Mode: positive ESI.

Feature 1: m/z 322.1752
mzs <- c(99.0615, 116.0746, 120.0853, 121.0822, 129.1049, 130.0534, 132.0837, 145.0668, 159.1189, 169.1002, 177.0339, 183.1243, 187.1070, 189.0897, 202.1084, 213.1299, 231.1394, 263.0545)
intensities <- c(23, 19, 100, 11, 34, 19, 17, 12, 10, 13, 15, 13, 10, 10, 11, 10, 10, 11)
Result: Tentative composition C16H24N3O4+. Some main peaks are unassigned, so the spectrum may be mixed. RT 2.7 min.

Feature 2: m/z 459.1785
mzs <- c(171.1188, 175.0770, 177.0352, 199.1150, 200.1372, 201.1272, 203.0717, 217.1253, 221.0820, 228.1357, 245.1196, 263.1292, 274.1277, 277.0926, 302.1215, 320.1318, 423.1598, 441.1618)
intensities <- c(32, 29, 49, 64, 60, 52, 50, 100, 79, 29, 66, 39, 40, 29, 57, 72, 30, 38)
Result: Losses from the precursor: 2 H2O to 423.1598. By mass alone: 171.1188 C13H15+. RT 3.1 min.

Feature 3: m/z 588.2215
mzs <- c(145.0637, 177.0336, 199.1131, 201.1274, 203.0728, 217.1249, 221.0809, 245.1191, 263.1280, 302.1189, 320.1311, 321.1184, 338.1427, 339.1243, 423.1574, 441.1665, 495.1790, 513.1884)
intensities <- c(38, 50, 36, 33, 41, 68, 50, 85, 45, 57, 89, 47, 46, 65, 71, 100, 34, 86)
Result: No annotation. RT 3.1 min.

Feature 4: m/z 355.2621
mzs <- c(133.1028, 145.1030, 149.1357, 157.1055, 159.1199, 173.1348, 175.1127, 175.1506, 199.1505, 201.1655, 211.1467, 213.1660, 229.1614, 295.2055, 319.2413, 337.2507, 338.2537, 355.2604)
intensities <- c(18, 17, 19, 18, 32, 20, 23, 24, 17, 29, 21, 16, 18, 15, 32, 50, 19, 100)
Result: By mass alone: 145.1030 C11H13+, 133.1028 C10H13+. RT 4.9 min.

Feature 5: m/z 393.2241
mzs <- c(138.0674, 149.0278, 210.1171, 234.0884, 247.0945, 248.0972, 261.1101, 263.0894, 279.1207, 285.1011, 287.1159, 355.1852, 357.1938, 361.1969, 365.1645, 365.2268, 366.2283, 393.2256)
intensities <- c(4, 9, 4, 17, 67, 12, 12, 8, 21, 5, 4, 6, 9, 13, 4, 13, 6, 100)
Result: Tentative composition C20H34NaO6+. Confidence 0.81. RT 5.5 min.
Peak assignments: m/z 393.2256 precursor | m/z 279.1207 C13H20NaO5+ (C7H14O lost) | m/z 263.0894 C12H16NaO5+ (C8H18O lost) | m/z 261.1101 C13H18NaO4+ (C7H16O2 lost) | m/z 247.0945 C12H16NaO4+ (C8H18O2 lost) | m/z 234.0884 C11H15NaO4+•

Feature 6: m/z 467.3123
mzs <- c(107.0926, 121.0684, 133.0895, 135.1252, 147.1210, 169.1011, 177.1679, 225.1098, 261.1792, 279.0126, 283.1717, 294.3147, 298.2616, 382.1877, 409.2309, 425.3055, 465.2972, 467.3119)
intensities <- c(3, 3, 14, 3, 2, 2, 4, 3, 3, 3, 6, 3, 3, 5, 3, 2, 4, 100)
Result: Losses from the precursor: C2H2O to 425.3055. RT 6.7 min.

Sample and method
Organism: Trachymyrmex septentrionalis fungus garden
Mass spectrometer: maXis
Material: fungus garden
Treatment: Trichoderma sp. JKS1884
Extract: dichloromethane:methanol 2:1
Time: day 2
Dataset: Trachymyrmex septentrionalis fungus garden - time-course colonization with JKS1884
